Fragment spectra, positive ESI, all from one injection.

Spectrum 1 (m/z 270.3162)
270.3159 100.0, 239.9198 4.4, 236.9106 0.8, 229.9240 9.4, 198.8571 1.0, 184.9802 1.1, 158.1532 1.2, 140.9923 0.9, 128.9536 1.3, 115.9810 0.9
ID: Ion formula probably C18H40N+. A better scan would help confirm this. Retention time: 1974 s.

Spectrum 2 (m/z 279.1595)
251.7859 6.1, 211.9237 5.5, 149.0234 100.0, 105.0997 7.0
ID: C16H23O4+; most likely C16H22O4 as [M+H]+. No structure assigned. Class: Benzene and substituted derivatives. Estimated probability 0.83. Retention time: 1987 s.
Structure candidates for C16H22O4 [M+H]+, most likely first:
  Diisobutyl phthalate, CC(C)COC(=O)c1ccccc1C(=O)OCC(C)C: 0.30
  Dibutyl phthalate, CCCCOC(=O)c1ccccc1C(=O)OCCCC: 0.08
  Octyl hydrogen phthalate, CCCCCCCCOC(=O)c1ccccc1C(=O)O: 0.07
  none of these: 0.55

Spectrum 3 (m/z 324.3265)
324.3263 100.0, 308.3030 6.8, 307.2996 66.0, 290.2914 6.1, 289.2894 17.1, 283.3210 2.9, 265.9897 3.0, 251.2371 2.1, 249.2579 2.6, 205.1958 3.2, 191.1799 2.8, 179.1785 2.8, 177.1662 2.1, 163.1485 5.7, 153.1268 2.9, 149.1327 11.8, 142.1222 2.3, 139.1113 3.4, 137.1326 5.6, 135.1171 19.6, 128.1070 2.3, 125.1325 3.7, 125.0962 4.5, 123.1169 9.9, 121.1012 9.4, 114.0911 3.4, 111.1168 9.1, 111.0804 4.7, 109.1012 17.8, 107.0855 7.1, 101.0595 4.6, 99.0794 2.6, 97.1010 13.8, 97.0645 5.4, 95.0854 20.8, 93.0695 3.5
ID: Precursor loses NH3 to 307.2996, H2O + NH3 to 289.2894. Ion formula probably C21H42NO+. Estimated probability 0.83. Retention time: 1998 s.

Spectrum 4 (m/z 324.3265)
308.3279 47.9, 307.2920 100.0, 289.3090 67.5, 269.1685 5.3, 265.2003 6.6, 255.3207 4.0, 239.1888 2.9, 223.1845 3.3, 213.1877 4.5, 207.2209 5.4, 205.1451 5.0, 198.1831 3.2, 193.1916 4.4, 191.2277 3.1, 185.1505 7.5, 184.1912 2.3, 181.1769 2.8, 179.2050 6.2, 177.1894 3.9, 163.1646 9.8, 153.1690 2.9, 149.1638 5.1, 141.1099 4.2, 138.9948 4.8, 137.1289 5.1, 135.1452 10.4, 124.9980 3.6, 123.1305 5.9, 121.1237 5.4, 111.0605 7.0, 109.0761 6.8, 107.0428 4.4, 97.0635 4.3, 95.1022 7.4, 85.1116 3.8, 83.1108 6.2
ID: The ion is C21H42NO+. A better scan would help confirm this. Some main peaks are unassigned, so the spectrum may be mixed. Retention time: 1999 s.

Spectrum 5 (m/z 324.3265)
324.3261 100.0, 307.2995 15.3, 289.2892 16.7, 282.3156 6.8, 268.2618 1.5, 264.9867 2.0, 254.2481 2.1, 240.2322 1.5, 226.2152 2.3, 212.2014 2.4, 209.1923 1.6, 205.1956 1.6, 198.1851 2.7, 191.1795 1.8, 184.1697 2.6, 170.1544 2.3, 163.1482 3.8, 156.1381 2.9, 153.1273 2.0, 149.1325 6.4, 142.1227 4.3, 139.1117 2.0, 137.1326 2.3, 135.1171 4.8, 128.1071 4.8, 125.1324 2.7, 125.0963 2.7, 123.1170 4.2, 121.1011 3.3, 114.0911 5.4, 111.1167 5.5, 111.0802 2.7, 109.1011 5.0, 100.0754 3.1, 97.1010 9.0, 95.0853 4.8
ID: Precursor loses NH3 to 307.2995, H2O + NH3 to 289.2892, C2H2O to 282.3156. A weak lead: FA 21:1 amide, C21H41NO, [M+H]+. Estimated probability 0.54. Retention time: 2003 s.

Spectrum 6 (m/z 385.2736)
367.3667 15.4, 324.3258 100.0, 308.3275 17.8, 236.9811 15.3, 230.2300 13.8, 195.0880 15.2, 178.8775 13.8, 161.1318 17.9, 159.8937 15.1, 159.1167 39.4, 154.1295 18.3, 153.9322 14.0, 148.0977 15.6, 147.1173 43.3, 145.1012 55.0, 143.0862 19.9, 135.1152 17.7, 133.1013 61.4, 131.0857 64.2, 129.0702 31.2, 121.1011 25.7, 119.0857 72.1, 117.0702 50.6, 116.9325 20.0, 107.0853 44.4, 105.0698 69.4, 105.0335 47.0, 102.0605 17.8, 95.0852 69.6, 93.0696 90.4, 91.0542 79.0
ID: Ion formula probably C25H37O3+. Estimated probability 0.77. Retention time: 2021 s.

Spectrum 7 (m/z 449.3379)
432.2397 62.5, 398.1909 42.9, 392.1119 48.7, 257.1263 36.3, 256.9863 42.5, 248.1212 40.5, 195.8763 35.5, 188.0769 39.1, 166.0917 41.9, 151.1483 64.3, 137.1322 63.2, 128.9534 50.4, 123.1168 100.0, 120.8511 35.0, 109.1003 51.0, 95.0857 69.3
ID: Ion formula probably C26H45N2O4+. Retention time: 2024 s.

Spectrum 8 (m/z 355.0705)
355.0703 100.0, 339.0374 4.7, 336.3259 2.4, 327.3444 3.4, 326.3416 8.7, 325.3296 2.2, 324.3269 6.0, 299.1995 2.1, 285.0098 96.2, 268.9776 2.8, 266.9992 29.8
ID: Reads as siloxane background ion. Estimated probability 0.95. Retention time: 2030 s.

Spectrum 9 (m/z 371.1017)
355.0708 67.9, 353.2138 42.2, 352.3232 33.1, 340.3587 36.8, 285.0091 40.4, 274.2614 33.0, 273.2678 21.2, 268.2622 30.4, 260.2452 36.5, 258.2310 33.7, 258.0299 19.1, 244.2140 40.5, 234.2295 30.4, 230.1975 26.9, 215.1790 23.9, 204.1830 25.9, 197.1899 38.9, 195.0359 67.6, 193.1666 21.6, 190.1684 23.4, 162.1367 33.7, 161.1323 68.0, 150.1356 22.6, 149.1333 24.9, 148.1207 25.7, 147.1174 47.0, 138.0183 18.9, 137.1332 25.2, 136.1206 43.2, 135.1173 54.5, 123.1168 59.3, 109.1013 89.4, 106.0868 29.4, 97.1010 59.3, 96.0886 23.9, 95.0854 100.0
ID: Low-mass fragments fit 161.1323 C12H17+, 109.1013 C8H13+, 95.0854 C7H11+. No formula scored well. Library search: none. Retention time: 2048 s.

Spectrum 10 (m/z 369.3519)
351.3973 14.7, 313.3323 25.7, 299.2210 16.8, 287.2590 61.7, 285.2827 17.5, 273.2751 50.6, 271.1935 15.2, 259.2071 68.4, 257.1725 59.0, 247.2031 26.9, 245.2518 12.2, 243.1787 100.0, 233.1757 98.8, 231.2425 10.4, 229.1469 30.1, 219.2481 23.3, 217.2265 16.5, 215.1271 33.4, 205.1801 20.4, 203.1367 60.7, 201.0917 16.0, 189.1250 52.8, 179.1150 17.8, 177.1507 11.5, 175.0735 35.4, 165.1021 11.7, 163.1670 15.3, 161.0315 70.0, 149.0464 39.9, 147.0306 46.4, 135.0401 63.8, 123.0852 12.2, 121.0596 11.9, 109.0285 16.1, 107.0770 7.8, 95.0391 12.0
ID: The ion is C27H45+. A better scan would help confirm this. Some main peaks are unassigned, so the spectrum may be mixed. Retention time: 2051 s.

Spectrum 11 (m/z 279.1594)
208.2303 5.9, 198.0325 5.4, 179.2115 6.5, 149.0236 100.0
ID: C16H23O4+; most likely C16H22O4 as [M+H]+. No structure assigned. Class: Benzene and substituted derivatives. Estimated probability 0.82. Retention time: 2051 s.
Structure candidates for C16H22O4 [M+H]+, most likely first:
  Dibutyl phthalate, CCCCOC(=O)c1ccccc1C(=O)OCCCC: 0.30
  Diisobutyl phthalate, CC(C)COC(=O)c1ccccc1C(=O)OCC(C)C: 0.07
  Octyl hydrogen phthalate, CCCCCCCCOC(=O)c1ccccc1C(=O)O: 0.07
  none of these: 0.56

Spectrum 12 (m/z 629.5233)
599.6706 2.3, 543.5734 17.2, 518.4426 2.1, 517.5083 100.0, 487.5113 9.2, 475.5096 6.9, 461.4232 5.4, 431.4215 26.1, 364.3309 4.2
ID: Reads as inorganic or metal-containing ion. Estimated probability 0.65. Retention time: 2060 s.

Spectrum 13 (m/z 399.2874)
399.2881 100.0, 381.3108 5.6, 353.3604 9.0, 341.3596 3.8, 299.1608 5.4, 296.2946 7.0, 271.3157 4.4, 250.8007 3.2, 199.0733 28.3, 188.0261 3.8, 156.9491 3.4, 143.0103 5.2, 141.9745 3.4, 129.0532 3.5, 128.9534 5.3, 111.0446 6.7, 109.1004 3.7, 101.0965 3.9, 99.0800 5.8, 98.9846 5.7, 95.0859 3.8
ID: Low-mass fragments fit 111.0446 C6H7O2+, 101.0965 C6H13O+, 95.0859 C7H11+. No formula scored well. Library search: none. Retention time: 2063 s.

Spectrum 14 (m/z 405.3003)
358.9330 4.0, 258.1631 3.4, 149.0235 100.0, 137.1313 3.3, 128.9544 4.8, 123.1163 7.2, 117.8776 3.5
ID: C25H41O4+; most likely C25H40O4 as [M+H]+. No structure assigned. Class: Benzene and substituted derivatives. Estimated probability 0.74. Retention time: 2070 s.

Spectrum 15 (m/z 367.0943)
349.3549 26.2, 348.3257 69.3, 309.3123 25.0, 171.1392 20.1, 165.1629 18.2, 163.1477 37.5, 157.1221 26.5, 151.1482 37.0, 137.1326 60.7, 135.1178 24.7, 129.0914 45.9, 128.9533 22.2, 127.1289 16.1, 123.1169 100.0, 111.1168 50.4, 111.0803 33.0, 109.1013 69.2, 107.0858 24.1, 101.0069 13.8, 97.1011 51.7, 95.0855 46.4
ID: Low-mass fragments fit 137.1326 C10H17+, 123.1169 C9H15+, 109.1013 C8H13+. No formula scored well. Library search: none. Retention time: 2075 s.

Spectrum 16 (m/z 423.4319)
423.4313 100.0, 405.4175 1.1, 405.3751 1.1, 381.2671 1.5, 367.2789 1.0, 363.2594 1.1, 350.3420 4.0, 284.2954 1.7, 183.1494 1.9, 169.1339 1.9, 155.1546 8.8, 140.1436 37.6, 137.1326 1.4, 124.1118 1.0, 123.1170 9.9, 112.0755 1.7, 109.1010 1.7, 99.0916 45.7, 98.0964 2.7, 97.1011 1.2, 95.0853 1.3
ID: [M+H]+ of C27H54N2O; a weak lead is N-(2,2,6,6-tetramethylpiperidin-4-yl)octadecanamide, CCCCCCCCCCCCCCCCCC(=O)NC1CC(C)(C)NC(C)(C)C1 or something close to it. Estimated probability 0.65. Retention time: 2083 s.
Structure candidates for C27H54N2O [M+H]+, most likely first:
  N-(2,2,6,6-tetramethylpiperidin-4-yl)octadecanamide, CCCCCCCCCCCCCCCCCC(=O)NC1CC(C)(C)NC(C)(C)C1: 0.65
  none of these: 0.35

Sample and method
Organism or sample type: Homo sapiens
Mass spectrometer: LTQ Orbitrap Velos
Study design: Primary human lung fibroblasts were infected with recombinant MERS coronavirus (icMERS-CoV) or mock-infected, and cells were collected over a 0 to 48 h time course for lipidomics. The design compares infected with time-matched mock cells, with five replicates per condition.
Sample: treatment: icMERS-CoV infection; material: primary lung fibroblasts; time: 24 h; method: lipidomics LC-MS/MS, positive mode, HSS T3, LTQ Orbitrap Velos
Study: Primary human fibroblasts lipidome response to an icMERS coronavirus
